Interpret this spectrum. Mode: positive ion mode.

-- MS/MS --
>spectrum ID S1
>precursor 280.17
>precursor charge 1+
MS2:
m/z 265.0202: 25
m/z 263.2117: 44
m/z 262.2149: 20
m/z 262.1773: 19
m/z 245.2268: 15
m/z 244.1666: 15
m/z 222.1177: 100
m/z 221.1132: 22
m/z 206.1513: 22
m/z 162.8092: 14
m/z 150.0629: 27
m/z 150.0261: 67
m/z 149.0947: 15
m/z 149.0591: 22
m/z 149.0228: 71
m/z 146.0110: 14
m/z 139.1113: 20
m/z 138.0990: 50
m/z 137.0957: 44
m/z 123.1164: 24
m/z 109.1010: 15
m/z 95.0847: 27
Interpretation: Fragments with one fitting formula: 109.1010 C8H13+, 95.0847 C7H11+. It comes off at 3.7 min.

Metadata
Organism or sample type: Homo sapiens
Instrument: LTQ Orbitrap Velos
This injection: treatment: mock infection; extract: MPLEx chloroform phase (lipids); time: 24 h; material: primary human microvascular endothelial cells; method: lipidomics, positive mode, HSS T3 column, LTQ Orbitrap Velos
Title: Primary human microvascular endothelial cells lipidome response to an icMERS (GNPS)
